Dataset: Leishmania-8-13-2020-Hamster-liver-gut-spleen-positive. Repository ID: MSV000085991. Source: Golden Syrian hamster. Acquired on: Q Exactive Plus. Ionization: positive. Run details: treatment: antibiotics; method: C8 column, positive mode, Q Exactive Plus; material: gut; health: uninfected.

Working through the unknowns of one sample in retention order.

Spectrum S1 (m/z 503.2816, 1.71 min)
moz 55.0550, i 7, assignment C4H7+
moz 56.0502, i 8, assignment C3H6N+
moz 70.0658, i 21, assignment C4H8N+
moz 72.0814, i 100, assignment C4H10N+
moz 74.0607, i 26, assignment C3H8NO+
moz 75.0559, i 9, assignment C2H7N2O+
moz 84.0449, i 15, assignment C4H6NO+
moz 84.0813, i 9, assignment C5H10N+
moz 86.0969, i 63, assignment C5H12N+
moz 87.0559, i 11, assignment C3H7N2O+
moz 88.0401, i 5, assignment C3H6NO2+
moz 101.0715, i 6, assignment C4H9N2O+
moz 110.0719, i 5, assignment C5H8N3+
moz 129.0662, i 5, assignment C5H9N2O2+
moz 129.1025, i 5, assignment C6H13N2O+
moz 133.0609, i 34, assignment C4H9N2O3+
moz 143.1179, i 55, assignment C7H15N2O+
moz 159.0765, i 16, assignment C6H11N2O3+
moz 171.1126, i 23, assignment C8H15N2O2+
moz 173.1283, i 8, assignment C8H17N2O2+
moz 187.0712, i 12, assignment C7H11N2O4+
moz 199.0717, i 5, assignment C8H11N2O4+
moz 201.1237, i 17, assignment C9H17N2O3+
moz 216.0979, i 5, assignment C8H14N3O4+
moz 217.0819, i 10, assignment C8H13N2O5+
moz 225.1606, i 5, assignment C12H21N2O2+
moz 234.1083, i 54, assignment C8H16N3O5+
moz 244.0928, i 13, assignment C9H14N3O5+
moz 270.1806, i 17
moz 315.1294, i 7, assignment C12H19N4O6+
moz 315.1671, i 6, assignment C13H23N4O5+
moz 333.1773, i 11, assignment C13H25N4O6+
moz 371.2287, i 18, assignment C17H31N4O5+
moz 372.1523, i 5, assignment C14H22N5O7+
moz 485.2764, i 7
moz 503.2857, i 4, assignment C21H39N6O8+ (precursor)
Identity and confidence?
C21H39N6O8+; most likely C21H38N6O8 as [M+H]+. No structure assigned.

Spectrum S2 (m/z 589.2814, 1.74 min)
moz 56.0501, i 9, assignment C3H6N+
moz 60.0450, i 6, assignment C2H6NO+
moz 69.0704, i 6, assignment C5H9+
moz 70.0657, i 78, assignment C4H8N+
moz 72.0814, i 28, assignment C4H10N+
moz 74.0609, i 6, assignment C3H8NO+
moz 83.0609, i 17, assignment C4H7N2+
moz 84.0449, i 74, assignment C4H6NO+
moz 84.0813, i 29, assignment C5H10N+
moz 86.0969, i 100, assignment C5H12N+
moz 101.0712, i 41, assignment C4H9N2O+
moz 102.0553, i 59, assignment C4H8NO2+
moz 129.0658, i 36, assignment C5H9N2O2+
moz 129.1022, i 18, assignment C6H13N2O+
moz 130.0502, i 8, assignment C5H8NO3+
moz 136.0611, i 7, assignment C4H10NO4+
moz 173.0918, i 8, assignment C7H13N2O3+
moz 185.0917, i 6, assignment C8H13N2O3+
moz 195.0763, i 7, assignment C9H11N2O3+
moz 201.0873, i 8, assignment C8H13N2O4+
moz 212.1034, i 12, assignment C9H14N3O3+
moz 213.0870, i 6, assignment C9H13N2O4+
moz 215.1380, i 10
moz 217.1175, i 10
moz 240.0975, i 11
moz 241.0810, i 7
moz 258.1078, i 17
moz 329.1100, i 5
moz 329.1433, i 25
moz 355.1960, i 7
moz 387.1493, i 10, assignment C10H23N6O10+
moz 414.2353, i 9
moz 442.2303, i 19
moz 561.0021, i 6
moz 571.2686, i 10
moz 589.2811, i 9, assignment C24H41N6O11+ (precursor)
Best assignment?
Best ion formula, uncertain: C24H41N6O11+. This spectrum alone may not be enough to confirm it.

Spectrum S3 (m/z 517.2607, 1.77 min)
moz 56.0500, i 5, assignment C3H6N+
moz 70.0657, i 44, assignment C4H8N+
moz 72.0813, i 39, assignment C4H10N+
moz 83.0608, i 6, assignment C4H7N2+
moz 84.0449, i 52, assignment C4H6NO+
moz 84.0813, i 43, assignment C5H10N+
moz 86.0968, i 100, assignment C5H12N+
moz 87.0555, i 7, assignment C3H7N2O+
moz 101.0713, i 80, assignment C4H9N2O+
moz 102.0553, i 93, assignment C4H8NO2+
moz 110.0718, i 14, assignment C5H8N3+
moz 127.0868, i 6, assignment C6H11N2O+
moz 129.0658, i 71, assignment C5H9N2O2+
moz 129.1022, i 23, assignment C6H13N2O+
moz 130.0503, i 8, assignment C5H8NO3+
moz 152.0569, i 6, assignment C5H6N5O+
moz 155.0814, i 12, assignment C7H11N2O2+
moz 156.0771, i 8, assignment C6H10N3O2+
moz 157.1335, i 15, assignment C8H17N2O+
moz 169.1337, i 12, assignment C9H17N2O+
moz 171.1132, i 8, assignment C8H15N2O2+
moz 173.0923, i 8, assignment C7H13N2O3+
moz 183.0768, i 6, assignment C8H11N2O3+
moz 185.1284, i 8, assignment C9H17N2O2+
moz 186.0875, i 5, assignment C7H12N3O3+
moz 189.1233, i 6, assignment C8H17N2O3+
moz 197.1289, i 6, assignment C10H17N2O2+
moz 200.1020, i 6
moz 201.0867, i 18, assignment C8H13N2O4+
moz 230.1144, i 8, assignment C9H16N3O4+
moz 242.1499, i 8, assignment C11H20N3O3+
moz 258.1085, i 26, assignment C10H16N3O5+
moz 260.1601, i 6
moz 329.1446, i 46
moz 414.2336, i 14
moz 442.2298, i 37, assignment C19H32N5O7+ loss of C2H5NO2
What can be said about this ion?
Best ion formula, uncertain: C21H37N6O9+. Another ion of the same compound would help confirm this.

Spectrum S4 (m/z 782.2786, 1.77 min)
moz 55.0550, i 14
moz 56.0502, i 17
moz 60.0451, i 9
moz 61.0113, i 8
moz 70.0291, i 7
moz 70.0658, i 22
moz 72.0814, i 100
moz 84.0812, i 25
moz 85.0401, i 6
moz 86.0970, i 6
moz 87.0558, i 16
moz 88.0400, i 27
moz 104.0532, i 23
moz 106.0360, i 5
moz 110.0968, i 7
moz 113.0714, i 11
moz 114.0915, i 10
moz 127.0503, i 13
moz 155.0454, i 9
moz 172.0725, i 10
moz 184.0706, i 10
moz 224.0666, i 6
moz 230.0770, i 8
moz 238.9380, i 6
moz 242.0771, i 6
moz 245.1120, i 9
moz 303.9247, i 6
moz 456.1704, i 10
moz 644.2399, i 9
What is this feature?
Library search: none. No confident formula. Low-mass fragments fit 155.0454 C6H7N2O3+, 127.0503 C5H7N2O2+, 113.0714 C5H9N2O+, 110.0968 C7H12N+, 88.0400 C3H6NO2+, 87.0558 C3H7N2O+, 86.0970 C5H12N+, 85.0401 C3H5N2O+, 84.0812 C5H10N+, 72.0814 C4H10N+, 70.0658 C4H8N+, 70.0291 C3H4NO+, 60.0451 C2H6NO+, 56.0502 C3H6N+, 55.0550 C4H7+. Often a marker: 84.0812 (lysine or pipecolate immonium), 70.0658 (proline immonium); isomers are possible.

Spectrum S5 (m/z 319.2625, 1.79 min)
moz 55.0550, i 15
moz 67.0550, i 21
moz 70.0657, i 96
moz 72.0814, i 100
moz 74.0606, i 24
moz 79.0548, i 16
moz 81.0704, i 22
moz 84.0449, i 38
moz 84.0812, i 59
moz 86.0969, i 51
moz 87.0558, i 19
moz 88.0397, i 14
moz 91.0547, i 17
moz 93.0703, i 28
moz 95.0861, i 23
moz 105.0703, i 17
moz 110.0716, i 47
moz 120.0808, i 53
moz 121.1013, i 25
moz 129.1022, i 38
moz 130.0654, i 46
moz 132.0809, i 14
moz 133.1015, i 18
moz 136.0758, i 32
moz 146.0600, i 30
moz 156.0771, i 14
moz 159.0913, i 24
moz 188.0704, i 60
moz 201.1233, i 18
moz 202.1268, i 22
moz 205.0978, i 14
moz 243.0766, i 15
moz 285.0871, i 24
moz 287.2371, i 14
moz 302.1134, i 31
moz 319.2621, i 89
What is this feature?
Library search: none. No confident formula. Neutral losses: CH4O to 287.2371. Low-mass fragments fit 133.1015 C10H13+, 121.1013 C9H13+, 105.0703 C8H9+, 95.0861 C7H11+, 93.0703 C7H9+, 91.0547 C7H7+, 88.0397 C3H6NO2+, 87.0558 C3H7N2O+, 86.0969 C5H12N+, 84.0812 C5H10N+, 84.0449 C4H6NO+, 81.0704 C6H9+, 79.0548 C6H7+, 74.0606 C3H8NO+, 72.0814 C4H10N+, 70.0657 C4H8N+, 67.0550 C5H7+, 55.0550 C4H7+. Often a marker: 91.0547 (benzyl or tropylium), 86.0969 (leucine or isoleucine immonium), 84.0812 (lysine or pipecolate immonium); isomers are possible.

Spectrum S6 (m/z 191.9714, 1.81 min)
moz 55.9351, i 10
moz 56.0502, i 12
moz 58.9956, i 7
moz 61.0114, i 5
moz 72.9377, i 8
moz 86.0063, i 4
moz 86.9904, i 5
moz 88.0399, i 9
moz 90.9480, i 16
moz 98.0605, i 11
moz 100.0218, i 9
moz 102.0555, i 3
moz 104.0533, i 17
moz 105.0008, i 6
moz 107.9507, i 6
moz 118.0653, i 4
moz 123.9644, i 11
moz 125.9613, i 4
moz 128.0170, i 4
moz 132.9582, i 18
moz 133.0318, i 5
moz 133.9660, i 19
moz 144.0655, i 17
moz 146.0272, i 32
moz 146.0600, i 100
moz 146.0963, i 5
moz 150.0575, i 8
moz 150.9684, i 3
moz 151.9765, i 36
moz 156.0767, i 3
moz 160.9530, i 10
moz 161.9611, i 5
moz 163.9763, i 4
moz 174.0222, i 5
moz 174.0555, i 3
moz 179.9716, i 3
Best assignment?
Probably not a sample metabolite as such: iron adduct ion, FeC4H8O5+.

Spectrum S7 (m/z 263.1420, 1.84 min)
moz 56.0502, i 5, assignment C3H6N+
moz 61.0113, i 3
moz 69.0705, i 3
moz 70.0657, i 5, assignment C4H8N+
moz 72.0814, i 2
moz 84.0448, i 1
moz 86.0969, i 100, assignment C5H12N+
moz 104.0532, i 10, assignment C4H10NS+
moz 120.0811, i 1
moz 133.0317, i 3
moz 150.0583, i 15, assignment C5H12NO2S+
moz 169.1335, i 2
moz 215.1394, i 1
moz 217.1359, i 2
moz 263.1421, i 13, assignment C11H23N2O3S+ (precursor)
Identity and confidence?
C11H23N2O3S+; most likely C11H22N2O3S as [M+H]+. No structure assigned.
Possible structures for C11H22N2O3S [M+H]+ (probability): Leu-met, CSCCC(NC(=O)C(N)CC(C)C)C(=O)O 0.17; H-Ile-Met-OH, CCC(C)C(N)C(=O)NC(CCSC)C(=O)O 0.07; something else 0.76

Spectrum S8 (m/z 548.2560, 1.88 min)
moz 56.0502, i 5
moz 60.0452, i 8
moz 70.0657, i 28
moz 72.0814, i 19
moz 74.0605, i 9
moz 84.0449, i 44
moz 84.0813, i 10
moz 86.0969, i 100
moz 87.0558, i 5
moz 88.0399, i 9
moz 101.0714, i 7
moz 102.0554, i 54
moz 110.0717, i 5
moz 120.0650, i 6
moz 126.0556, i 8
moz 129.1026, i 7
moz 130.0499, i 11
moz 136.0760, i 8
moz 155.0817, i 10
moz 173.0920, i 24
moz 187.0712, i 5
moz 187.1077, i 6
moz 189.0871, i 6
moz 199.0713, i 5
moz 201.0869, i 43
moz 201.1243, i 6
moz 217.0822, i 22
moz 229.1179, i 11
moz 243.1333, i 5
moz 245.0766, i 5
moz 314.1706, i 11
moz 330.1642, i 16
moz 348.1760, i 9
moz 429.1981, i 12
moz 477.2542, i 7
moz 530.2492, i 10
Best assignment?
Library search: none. Candidate ion formulas, none certain: C22H38N5O11+ 0.11. Neutral losses: H2O to 530.2492. Low-mass fragments fit 173.0920 C7H13N2O3+, 130.0499 C5H8NO3+, 126.0556 C6H8NO2+, 120.0650 C4H10NO3+, 102.0554 C4H8NO2+, 101.0714 C4H9N2O+, 88.0399 C3H6NO2+, 86.0969 C5H12N+, 84.0813 C5H10N+, 84.0449 C4H6NO+, 74.0605 C3H8NO+, 72.0814 C4H10N+, 70.0657 C4H8N+, 60.0452 C2H6NO+, 56.0502 C3H6N+. Often a marker: 86.0969 (leucine or isoleucine immonium), 84.0449 (glutamate or glutamine fragment), 70.0657 (proline immonium); isomers are possible.

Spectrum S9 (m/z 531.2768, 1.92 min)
moz 56.0502, i 5, assignment C3H6N+
moz 60.0450, i 5, assignment C2H6NO+
moz 70.0657, i 56, assignment C4H8N+
moz 72.0814, i 28, assignment C4H10N+
moz 83.0609, i 4, assignment C4H7N2+
moz 84.0449, i 40, assignment C4H6NO+
moz 84.0813, i 70, assignment C5H10N+
moz 86.0969, i 34, assignment C5H12N+
moz 88.0397, i 6, assignment C3H6NO2+
moz 91.0547, i 5, assignment C7H7+
moz 101.0714, i 29, assignment C4H9N2O+
moz 102.0553, i 14, assignment C4H8NO2+
moz 110.0713, i 6, assignment C5H8N3+
moz 119.0496, i 6, assignment C8H7O+
moz 129.0662, i 3
moz 129.1023, i 100, assignment C6H13N2O+
moz 130.0499, i 7, assignment C5H8NO3+
moz 136.0757, i 69, assignment C8H10NO+
moz 143.1179, i 6, assignment C7H15N2O+
moz 147.0764, i 6, assignment C5H11N2O3+
moz 165.0544, i 4
moz 182.0808, i 5, assignment C9H12NO3+
moz 186.1234, i 5, assignment C8H16N3O2+
moz 196.1080, i 3
moz 215.1384, i 6
moz 229.1547, i 13, assignment C11H21N2O3+
moz 230.1134, i 4, assignment C9H16N3O4+
moz 239.1026, i 8, assignment C11H15N2O4+
moz 265.1182, i 15, assignment C13H17N2O4+
moz 283.1409, i 8
moz 285.1557, i 10
moz 293.1123, i 18
moz 301.1494, i 11, assignment C11H25O9+
moz 350.1351, i 6
moz 396.2231, i 5
moz 414.2340, i 15, assignment C18H32N5O6+
Best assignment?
Best ion formula, uncertain: C22H39N6O9+. This spectrum alone may not be enough to confirm it.

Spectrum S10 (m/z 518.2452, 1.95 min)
moz 56.0502, i 10, assignment C3H6N+
moz 70.0657, i 100, assignment C4H8N+
moz 72.0814, i 73, assignment C4H10N+
moz 83.0608, i 17, assignment C4H7N2+
moz 84.0449, i 98, assignment C4H6NO+
moz 84.0813, i 38, assignment C5H10N+
moz 85.0401, i 10, assignment C3H5N2O+
moz 86.0969, i 70, assignment C5H12N+
moz 88.0398, i 14, assignment C3H6NO2+
moz 101.0713, i 14, assignment C4H9N2O+
moz 102.0553, i 97, assignment C4H8NO2+
moz 110.0716, i 29, assignment C5H8N3+
moz 112.0509, i 26, assignment C4H6N3O+
moz 120.0808, i 11, assignment C8H10N+
moz 127.0500, i 10, assignment C5H7N2O2+
moz 129.0660, i 14, assignment C5H9N2O2+
moz 129.1024, i 17, assignment C6H13N2O+
moz 130.0497, i 16, assignment C5H8NO3+
moz 132.1023, i 8, assignment C6H14NO2+
moz 136.0618, i 9
moz 145.0610, i 15, assignment C5H9N2O3+
moz 152.0567, i 13
moz 173.0555, i 20, assignment C6H9N2O4+
moz 183.1130, i 8, assignment C9H15N2O2+
moz 187.0710, i 9, assignment C7H11N2O4+
moz 187.1080, i 12, assignment C8H15N2O3+
moz 212.1031, i 12, assignment C9H14N3O3+
moz 215.1386, i 10
moz 217.1180, i 14, assignment C9H17N2O4+
moz 217.1543, i 16
moz 240.0984, i 10, assignment C10H14N3O4+
moz 241.0825, i 9, assignment C10H13N2O5+
moz 302.0981, i 53, assignment C11H16N3O7+
moz 401.1671, i 21, assignment C16H25N4O8+
moz 500.2309, i 10
moz 518.2524, i 20, assignment C21H36N5O10+ (precursor)
What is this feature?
C21H36N5O10+; most likely C21H35N5O10 as [M+H]+. No structure assigned.

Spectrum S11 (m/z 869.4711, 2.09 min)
moz 70.0657, i 100, assignment C4H8N+
moz 74.0606, i 9, assignment C3H8NO+
moz 84.0449, i 6, assignment C4H6NO+
moz 84.0812, i 16, assignment C5H10N+
moz 86.0969, i 7, assignment C5H12N+
moz 101.0712, i 3
moz 102.0553, i 5, assignment C4H8NO2+
moz 110.0714, i 2
moz 116.0708, i 4
moz 129.1023, i 9, assignment C6H13N2O+
moz 130.0863, i 6, assignment C6H12NO2+
moz 140.0706, i 8, assignment C7H10NO2+
moz 141.1023, i 6, assignment C7H13N2O+
moz 147.1127, i 8, assignment C6H15N2O2+
moz 168.0655, i 4
moz 169.0971, i 6, assignment C8H13N2O2+
moz 183.0766, i 3
moz 183.1491, i 22, assignment C10H19N2O+
moz 185.0920, i 3
moz 195.0763, i 2
moz 203.1026, i 17, assignment C8H15N2O4+
moz 211.1436, i 10
moz 226.1548, i 4, assignment C11H20N3O2+
moz 231.0973, i 18, assignment C9H15N2O5+
moz 244.1652, i 20
moz 296.1601, i 3
moz 302.1338, i 4
moz 313.1861, i 2
moz 325.1865, i 8
moz 326.1352, i 2
moz 341.1817, i 3
moz 358.2083, i 3
moz 568.3445, i 4
moz 626.3132, i 4
moz 639.3818, i 4
moz 869.4709, i 59, assignment C38H65N10O13+ (precursor)
Which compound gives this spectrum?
[M+H]+ of C38H64N10O13; a weak lead is CC(C)CC(NC(=O)C1CCCN1C(=O)C(C)NC(=O)C(CCC(=O)O)NC(=O)C(N)C(C)O)C(=O)NC(CC(N)=O)C(=O)N1CCCC1C(=O)NC(CCCCN)C(=O)O or something close to it.
Possible structures for C38H64N10O13 [M+H]+ (probability): CC(C)CC(NC(=O)C1CCCN1C(=O)C(C)NC(=O)C(CCC(=O)O)NC(=O)C(N)C(C)O)C(=O)NC(CC(N)=O)C(=O)N1CCCC1C(=O)NC(CCCCN)C(=O)O 0.35; CCC(C)C(NC(=O)C1CCCN1C(=O)C(C)NC(=O)C(CCC(=O)O)NC(=O)C(N)C(C)O)C(=O)NC(CC(N)=O)C(=O)N1CCCC1C(=O)NC(CCCCN)C(=O)O (in silico) 0.03; something else 0.62

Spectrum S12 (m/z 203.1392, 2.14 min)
moz 70.0657, i 4
moz 84.0813, i 4
moz 86.0969, i 100, assignment C5H12N+
moz 110.0715, i 2
moz 132.1018, i 2
moz 143.1179, i 37, assignment C7H15N2O+ loss of C2H4O2
moz 146.1175, i 38, assignment C7H16NO2+ loss of C2H3NO
moz 156.0767, i 2
moz 171.1128, i 3
moz 203.1387, i 5, assignment C9H19N2O3+ (precursor)
Which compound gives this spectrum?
[M+H]+ of C9H18N2O3; a weak lead is methyl (2S)-2-[(2-aminoacetyl)amino]-4-methylpentanoate, COC(=O)C(CC(C)C)NC(=O)CN or something close to it.
Possible structures for C9H18N2O3 [M+H]+ (probability): methyl (2S)-2-[(2-aminoacetyl)amino]-4-methylpentanoate, COC(=O)C(CC(C)C)NC(=O)CN 0.66; methyl (2S,3S)-2-[(2-aminoacetyl)amino]-3-methylpentanoate, CCC(C)C(NC(=O)CN)C(=O)OC 0.03; something else 0.31

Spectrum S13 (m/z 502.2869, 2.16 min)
moz 55.0550, i 6, assignment C4H7+
moz 56.0502, i 2
moz 60.0451, i 2
moz 70.0657, i 24, assignment C4H8N+
moz 72.0813, i 100, assignment C4H10N+
moz 74.0606, i 2
moz 84.0448, i 11, assignment C4H6NO+
moz 84.0812, i 14, assignment C5H10N+
moz 86.0969, i 64, assignment C5H12N+
moz 87.0999, i 2
moz 101.0713, i 4
moz 102.0553, i 6, assignment C4H8NO2+
moz 110.0714, i 4
moz 115.0867, i 14, assignment C5H11N2O+
moz 120.0807, i 3
moz 129.1023, i 7, assignment C6H13N2O+
moz 130.0500, i 4
moz 143.0814, i 16, assignment C6H11N2O2+
moz 143.1177, i 3
moz 147.0766, i 3
moz 148.0602, i 9, assignment C5H10NO4+
moz 155.0811, i 2
moz 157.1334, i 2
moz 185.1644, i 6
moz 187.1079, i 2
moz 197.1286, i 9, assignment C10H17N2O2+
moz 213.1597, i 7, assignment C11H21N2O2+
moz 215.1386, i 4
moz 242.1495, i 37, assignment C11H20N3O3+
moz 243.1340, i 3
moz 260.1599, i 2
moz 261.1439, i 31
moz 327.2386, i 6, assignment C16H31N4O3+
moz 355.2329, i 12, assignment C16H35O8+
moz 360.2117, i 5, assignment C11H30N5O8+
moz 502.2877, i 4, assignment C22H40N5O8+ (precursor)
Best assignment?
Best ion formula, uncertain: C22H40N5O8+.

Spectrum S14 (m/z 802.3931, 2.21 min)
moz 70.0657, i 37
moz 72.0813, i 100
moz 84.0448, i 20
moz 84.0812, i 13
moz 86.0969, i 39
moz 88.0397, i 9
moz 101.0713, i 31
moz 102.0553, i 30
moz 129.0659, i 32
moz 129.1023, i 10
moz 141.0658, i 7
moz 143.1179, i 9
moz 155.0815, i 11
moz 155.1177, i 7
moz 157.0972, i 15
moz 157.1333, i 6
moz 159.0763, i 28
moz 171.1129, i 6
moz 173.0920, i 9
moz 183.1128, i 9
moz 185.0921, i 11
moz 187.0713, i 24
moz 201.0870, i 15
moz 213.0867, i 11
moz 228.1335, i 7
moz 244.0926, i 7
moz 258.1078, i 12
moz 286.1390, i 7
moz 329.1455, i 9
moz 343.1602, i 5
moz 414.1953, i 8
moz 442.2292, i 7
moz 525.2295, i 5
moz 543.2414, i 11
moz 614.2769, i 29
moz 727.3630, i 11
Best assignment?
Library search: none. No confident formula. Neutral losses: C2H5NO2 to 727.3630. Low-mass fragments fit 173.0920 C7H13N2O3+, 159.0763 C6H11N2O3+, 141.0658 C6H9N2O2+, 129.0659 C5H9N2O2+, 102.0553 C4H8NO2+, 101.0713 C4H9N2O+, 88.0397 C3H6NO2+, 86.0969 C5H12N+, 84.0812 C5H10N+, 84.0448 C4H6NO+, 72.0813 C4H10N+, 70.0657 C4H8N+. Often a marker: 86.0969 (leucine or isoleucine immonium), 84.0448 (glutamate or glutamine fragment), 70.0657 (proline immonium); isomers are possible.

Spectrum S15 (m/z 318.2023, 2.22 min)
moz 55.0549, i 4, assignment C4H7+
moz 56.0501, i 2
moz 60.0451, i 21, assignment C2H6NO+
moz 69.0704, i 3
moz 70.0657, i 32, assignment C4H8N+
moz 71.0690, i 2
moz 72.0813, i 59, assignment C4H10N+
moz 83.0609, i 2
moz 84.0449, i 4, assignment C4H6NO+
moz 84.0813, i 13, assignment C5H10N+
moz 86.0969, i 100, assignment C5H12N+
moz 87.0557, i 10, assignment C3H7N2O+
moz 87.1001, i 3
moz 102.0554, i 2
moz 103.0548, i 2
moz 110.0715, i 32, assignment C5H8N3+
moz 114.0916, i 7, assignment C6H12NO+
moz 118.0864, i 4
moz 120.0809, i 21, assignment C8H10N+
moz 128.1071, i 4, assignment C7H14NO+
moz 129.1023, i 10, assignment C6H13N2O+
moz 132.1019, i 9, assignment C6H14NO2+
moz 136.0759, i 3
moz 143.1179, i 2
moz 146.1176, i 3
moz 156.0765, i 3
moz 159.1128, i 46, assignment C7H15N2O2+
moz 173.1284, i 44, assignment C8H17N2O2+
moz 187.1077, i 26, assignment C8H15N2O3+
moz 201.1234, i 21, assignment C9H17N2O3+
moz 205.1176, i 3
moz 219.1335, i 10, assignment C9H19N2O4+ loss of C5H9NO
moz 229.1546, i 5, assignment C11H21N2O3+ loss of C3H7NO2
moz 276.1456, i 4
moz 294.1559, i 6
moz 318.2003, i 3, assignment C14H28N3O5+ (precursor)
Which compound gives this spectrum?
[M+H]+ of C14H27N3O5; a weak lead is Ser-Val-Leu, CC(C)CC(NC(=O)C(NC(=O)C(N)CO)C(C)C)C(=O)O or something close to it.
Possible structures for C14H27N3O5 [M+H]+ (probability): Ser-Val-Ile, CCC(C)C(NC(=O)C(NC(=O)C(N)CO)C(C)C)C(=O)O 0.20; Ser-Val-Leu, CC(C)CC(NC(=O)C(NC(=O)C(N)CO)C(C)C)C(=O)O 0.15; Ser-Leu-Val, CC(C)CC(NC(=O)C(N)CO)C(=O)NC(C(=O)O)C(C)C 0.07; something else 0.58
